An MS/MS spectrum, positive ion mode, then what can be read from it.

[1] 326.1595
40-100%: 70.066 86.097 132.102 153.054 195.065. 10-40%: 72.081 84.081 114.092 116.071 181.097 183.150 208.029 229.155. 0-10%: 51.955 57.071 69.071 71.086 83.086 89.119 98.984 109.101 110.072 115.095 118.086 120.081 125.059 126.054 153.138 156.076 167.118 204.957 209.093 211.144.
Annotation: Best ion formula, uncertain: C16H24NO6+. Likely class: Carboxylic acids and derivatives. (p = 0.84). tR 7.2 min.
Fragment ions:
195.065 = C10H11O4+ (C6H13NO2 lost)
153.054 = C8H9O3+ (C8H15NO3 lost)
132.102 = C6H14NO2+ (C10H10O4 lost)
120.081 = C8H10N+
118.086 = C5H12NO2+
116.071 = C5H10NO2+
114.092 = C6H12NO+
86.097 = C5H12N+
84.081 = C5H10N+
72.081 = C4H10N+
70.066 = C4H8N+
57.071 = C4H9+
Chance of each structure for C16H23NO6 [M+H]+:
Capobenic acid, COc1cc(C(=O)NCCCCCC(=O)O)cc(OC)c1OC (0.10)
other (0.90)

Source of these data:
Source: Mus musculus
Study design: Study of the effect of hyperoside (hyperin) on lipid metabolism in high-fat diet fed mice, using a multi-omics strategy including metabolomics, transcriptomics and gut flora analysis.
Treatment: high-fat diet
Data set: The effect of Hyperoside in High-fat Fed mus on Metabolism
Keywords: hyperin, intestinal flora, transcriptomics, metabolomics
